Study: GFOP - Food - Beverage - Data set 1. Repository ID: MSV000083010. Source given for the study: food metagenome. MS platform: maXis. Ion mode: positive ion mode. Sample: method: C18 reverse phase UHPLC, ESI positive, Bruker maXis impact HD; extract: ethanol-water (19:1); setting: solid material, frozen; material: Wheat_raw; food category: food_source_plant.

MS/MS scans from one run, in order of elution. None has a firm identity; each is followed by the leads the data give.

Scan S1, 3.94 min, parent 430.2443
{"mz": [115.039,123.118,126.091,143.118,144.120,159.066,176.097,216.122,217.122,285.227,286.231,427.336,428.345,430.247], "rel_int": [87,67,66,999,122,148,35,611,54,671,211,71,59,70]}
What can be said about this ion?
Ion formula C21H36NO8+; adduct and structure open. This scan alone may not settle the call.

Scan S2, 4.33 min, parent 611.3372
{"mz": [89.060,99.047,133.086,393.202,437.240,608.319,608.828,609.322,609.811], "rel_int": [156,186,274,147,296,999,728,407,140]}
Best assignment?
Best ion formula, uncertain: C28H53NO11P+. The selected precursor is its M+1 isotope peak.

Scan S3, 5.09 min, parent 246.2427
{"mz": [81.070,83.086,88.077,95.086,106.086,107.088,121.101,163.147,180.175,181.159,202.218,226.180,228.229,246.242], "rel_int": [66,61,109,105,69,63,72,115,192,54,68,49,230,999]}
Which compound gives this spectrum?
Ion formula C14H32NO2+; adduct and structure open. This scan alone may not settle the call.

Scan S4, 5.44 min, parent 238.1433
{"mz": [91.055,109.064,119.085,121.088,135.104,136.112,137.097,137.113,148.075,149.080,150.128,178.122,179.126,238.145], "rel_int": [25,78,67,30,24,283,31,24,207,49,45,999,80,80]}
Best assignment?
Likely formula C13H19NO3 ([M+H]+, ion C13H20NO3+).
Assigned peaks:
- m/z 109.064 C7H9O+
- m/z 119.085 C9H11+
- m/z 136.112 C9H14N+
- m/z 148.075 C9H10NO+ (C4H10O2 lost)
- m/z 150.128 C10H16N+ (C3H4O3 lost)
- m/z 178.122 C11H16NO+ (C2H4O2 lost)
- m/z 238.145 precursor

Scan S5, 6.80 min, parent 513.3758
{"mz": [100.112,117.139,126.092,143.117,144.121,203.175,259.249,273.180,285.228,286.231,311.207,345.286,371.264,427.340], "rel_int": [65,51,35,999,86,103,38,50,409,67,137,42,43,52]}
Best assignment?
By mass alone: 117.139 C6H17N2+, 100.112 C6H14N+.

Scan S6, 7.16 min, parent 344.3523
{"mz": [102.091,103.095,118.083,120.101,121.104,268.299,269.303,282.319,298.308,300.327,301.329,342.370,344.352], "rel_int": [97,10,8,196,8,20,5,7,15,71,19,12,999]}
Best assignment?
Tentatively hexadecyl-bis(2-hydroxyethyl)-methylazanium, CCCCCCCCCCCCCCCC[N+](C)(CCO)CCO or a related isomer (C21H46NO2, [M]+). Likely class: Organonitrogen compounds.
Structure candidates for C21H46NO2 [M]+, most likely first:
- hexadecyl-bis(2-hydroxyethyl)-methylazanium, CCCCCCCCCCCCCCCC[N+](C)(CCO)CCO (67%)
- not listed (33%)
Assigned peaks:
- m/z 102.091 C5H12NO+
- m/z 120.101 C5H14NO2+
- m/z 268.299 C18H38N+ (C3H8O2 lost)
- m/z 298.308 C19H40NO+ (C2H6O lost)
- m/z 300.327 C19H42NO+ (C2H4O lost)
- m/z 344.352 precursor

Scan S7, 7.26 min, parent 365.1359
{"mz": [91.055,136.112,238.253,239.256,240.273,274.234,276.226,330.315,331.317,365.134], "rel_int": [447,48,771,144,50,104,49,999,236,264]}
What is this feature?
Ion formula C20H22NaO5+; adduct and structure open. This ion alone may not settle the call. Much of the strong signal is not assigned to this ion.

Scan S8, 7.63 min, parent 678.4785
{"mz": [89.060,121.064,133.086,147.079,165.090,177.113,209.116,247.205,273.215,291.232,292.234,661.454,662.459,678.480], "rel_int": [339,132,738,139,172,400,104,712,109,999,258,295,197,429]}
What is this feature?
Tentatively CCCCCCCCCc1ccc(OCCOCCOCCOCCOCCOCCOCCOCCOCCOCCO)cc1 or a related isomer (C35H64O11, [M+NH4]+).
Structure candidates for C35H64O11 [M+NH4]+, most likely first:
- CCCCCCCCCc1ccc(OCCOCCOCCOCCOCCOCCOCCOCCOCCOCCO)cc1 (27%)
- CCCCCCC(C)(C)c1ccc(OCCOCCOCCOCCOCCOCCOCCOCCOCCOCCO)cc1 (16%)
- CC(C)CC(C)CC(C)c1ccc(OCCOCCOCCOCCOCCOCCOCCOCCOCCOCCO)cc1 (4%)
- not listed (53%)
Assigned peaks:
- m/z 89.060 C4H9O2+
- m/z 121.064 C8H9O+
- m/z 133.086 C6H13O3+
- m/z 177.113 C8H17O4+
- m/z 209.116 C12H17O3+
- m/z 247.205 C17H27O+
- m/z 291.232 C19H31O2+
- m/z 661.454 C35H65O11+ (NH3 lost)
- m/z 678.480 precursor

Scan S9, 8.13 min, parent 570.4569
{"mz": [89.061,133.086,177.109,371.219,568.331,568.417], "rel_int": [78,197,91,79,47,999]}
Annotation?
Ion formula C29H64NO9+; adduct and structure open. This scan alone may not settle the call. Much of the strong signal is not assigned to this ion.

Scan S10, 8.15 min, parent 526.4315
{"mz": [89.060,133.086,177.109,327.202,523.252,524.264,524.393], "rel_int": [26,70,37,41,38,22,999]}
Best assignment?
Ion formula C27H60NO8+; adduct and structure open. This scan alone may not settle the call. Much of the strong signal is not assigned to this ion.

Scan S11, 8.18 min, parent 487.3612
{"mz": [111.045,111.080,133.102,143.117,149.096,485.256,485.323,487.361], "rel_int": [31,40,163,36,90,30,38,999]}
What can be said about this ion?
Likely formula C25H52O7 ([M+Na]+, ion C25H52NaO7+). This ion alone may not settle the call.
Assigned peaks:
- m/z 111.080 C7H11O+
- m/z 133.102 C10H13+
- m/z 149.096 C10H13O+
- m/z 487.361 precursor

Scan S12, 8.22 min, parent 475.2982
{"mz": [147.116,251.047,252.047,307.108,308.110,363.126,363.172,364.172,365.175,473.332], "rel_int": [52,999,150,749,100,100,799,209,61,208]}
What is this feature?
Likely formula C28H43O4P ([M+H]+, ion C28H44O4P+).
Structure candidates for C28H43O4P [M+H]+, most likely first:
- bis(2,4-ditert-butylphenyl) hydrogen phosphate, CC(C)(C)c1ccc(OP(=O)(O)Oc2ccc(C(C)(C)C)cc2C(C)(C)C)c(C(C)(C)C)c1 (30%)
- bis(2,6-ditert-butylphenyl) hydrogen phosphate, CC(C)(C)c1cccc(C(C)(C)C)c1OP(=O)(O)Oc1c(C(C)(C)C)cccc1C(C)(C)C (7%)
- CC(C)(C)CC(C)(C)c1ccc(OP(=O)(O)Oc2ccc(C(C)(C)CC(C)(C)C)cc2)cc1 (4%)
- bis(3,5-ditert-butylphenyl) hydrogen phosphate, CC(C)(C)c1cc(OP(=O)(O)Oc2cc(C(C)(C)C)cc(C(C)(C)C)c2)cc(C(C)(C)C)c1 (3%)
- not listed (56%)
Assigned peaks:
- m/z 147.116 C11H15+
- m/z 307.108 C16H20O4P+
- m/z 363.172 C20H28O4P+

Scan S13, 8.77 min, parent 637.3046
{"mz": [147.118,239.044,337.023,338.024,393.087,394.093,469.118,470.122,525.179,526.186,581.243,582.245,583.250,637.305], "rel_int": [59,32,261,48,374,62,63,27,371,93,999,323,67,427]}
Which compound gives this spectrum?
Best ion formula, uncertain: C33H51O8P2+.
Structure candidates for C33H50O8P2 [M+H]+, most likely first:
- CC(C)(C)c1ccc(OP2(=O)OCC3(CO2)COP(=O)(Oc2ccc(C(C)(C)C)cc2C(C)(C)C)OC3)c(C(C)(C)C)c1 (47%)
- not listed (53%)
Assigned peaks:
- m/z 393.087 C15H23O8P2+
- m/z 469.118 C21H27O8P2+
- m/z 525.179 C25H35O8P2+
- m/z 581.243 C29H43O8P2+ (C4H8 lost)
- m/z 637.305 precursor

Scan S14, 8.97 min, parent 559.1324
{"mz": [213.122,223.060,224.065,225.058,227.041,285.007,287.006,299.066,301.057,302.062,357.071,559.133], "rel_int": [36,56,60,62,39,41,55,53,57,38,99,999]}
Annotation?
Likely siloxane background ion. This scan alone may not settle the call.

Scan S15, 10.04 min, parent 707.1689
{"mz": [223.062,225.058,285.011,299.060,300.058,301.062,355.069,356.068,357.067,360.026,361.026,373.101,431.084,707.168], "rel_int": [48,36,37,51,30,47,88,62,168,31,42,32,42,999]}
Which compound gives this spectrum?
Likely siloxane background ion. This scan alone may not settle the call.

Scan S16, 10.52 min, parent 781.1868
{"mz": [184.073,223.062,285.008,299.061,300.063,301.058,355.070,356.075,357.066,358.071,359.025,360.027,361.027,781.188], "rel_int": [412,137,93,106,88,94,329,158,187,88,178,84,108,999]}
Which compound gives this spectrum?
Likely siloxane background ion. This scan alone may not settle the call.

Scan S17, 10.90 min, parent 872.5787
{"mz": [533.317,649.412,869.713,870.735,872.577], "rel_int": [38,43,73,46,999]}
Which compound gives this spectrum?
Best ion formula, uncertain: C50H83NO9P+. This scan alone may not settle the call.

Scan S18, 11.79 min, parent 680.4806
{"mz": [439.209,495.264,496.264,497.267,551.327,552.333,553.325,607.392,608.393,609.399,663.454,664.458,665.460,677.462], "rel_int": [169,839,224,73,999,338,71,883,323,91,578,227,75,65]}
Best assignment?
[M+NH4]+ of C42H63O4P, probably Tris(2,4-di-tert-butylphenyl)phosphate, CC(C)(C)c1ccc(OP(=O)(Oc2ccc(C(C)(C)C)cc2C(C)(C)C)Oc2ccc(C(C)(C)C)cc2C(C)(C)C)c(C(C)(C)C)c1.
Structure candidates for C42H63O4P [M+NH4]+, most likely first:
- Tris(2,4-di-tert-butylphenyl)phosphate, CC(C)(C)c1ccc(OP(=O)(Oc2ccc(C(C)(C)C)cc2C(C)(C)C)Oc2ccc(C(C)(C)C)cc2C(C)(C)C)c(C(C)(C)C)c1 (80%)
- not listed (20%)
Assigned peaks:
- m/z 495.264 C30H40O4P+
- m/z 551.327 C34H48O4P+
- m/z 607.392 C38H56O4P+ (C4H11N lost)
- m/z 663.454 C42H64O4P+ (NH3 lost)

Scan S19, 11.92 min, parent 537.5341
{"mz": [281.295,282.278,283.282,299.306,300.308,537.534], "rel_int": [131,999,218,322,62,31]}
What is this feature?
Tentatively N-[2-(hexadecanoylamino)ethyl]hexadecanamide, CCCCCCCCCCCCCCCC(=O)NCCNC(=O)CCCCCCCCCCCCCCC or a related isomer (C34H68N2O2, [M+H]+). Likely class: Fatty Acyls.
Structure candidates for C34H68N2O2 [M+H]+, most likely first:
- N-[2-(hexadecanoylamino)ethyl]hexadecanamide, CCCCCCCCCCCCCCCC(=O)NCCNC(=O)CCCCCCCCCCCCCCC (68%)
- not listed (32%)
Assigned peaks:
- m/z 281.295 C18H37N2+
- m/z 282.278 C18H36NO+
- m/z 299.306 C18H39N2O+
- m/z 537.534 precursor

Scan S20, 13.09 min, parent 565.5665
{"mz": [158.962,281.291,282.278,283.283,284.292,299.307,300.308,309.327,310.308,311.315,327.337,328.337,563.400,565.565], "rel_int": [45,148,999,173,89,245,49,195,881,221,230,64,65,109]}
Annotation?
Tentatively N-[2-(hexadecanoylamino)ethyl]octadecanamide, CCCCCCCCCCCCCCCCCC(=O)NCCNC(=O)CCCCCCCCCCCCCCC or a related isomer (C36H72N2O2, [M+H]+). Likely class: Fatty Acyls.
Structure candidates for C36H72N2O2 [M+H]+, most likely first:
- N-[2-(hexadecanoylamino)ethyl]octadecanamide, CCCCCCCCCCCCCCCCCC(=O)NCCNC(=O)CCCCCCCCCCCCCCC (63%)
- not listed (37%)
Assigned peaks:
- m/z 282.278 C18H36NO+
- m/z 299.307 C18H39N2O+
- m/z 309.327 C20H41N2+
- m/z 310.308 C20H40NO+
- m/z 327.337 C20H43N2O+
- m/z 565.565 precursor

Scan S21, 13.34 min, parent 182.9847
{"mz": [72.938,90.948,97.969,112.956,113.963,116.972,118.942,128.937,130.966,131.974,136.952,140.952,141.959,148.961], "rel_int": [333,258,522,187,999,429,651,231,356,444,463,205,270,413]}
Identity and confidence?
Likely inorganic or metal-containing ion.

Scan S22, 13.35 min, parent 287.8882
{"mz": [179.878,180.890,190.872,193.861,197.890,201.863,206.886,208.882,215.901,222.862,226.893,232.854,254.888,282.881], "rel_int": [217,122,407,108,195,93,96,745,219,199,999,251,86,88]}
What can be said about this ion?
Likely inorganic or metal-containing ion.
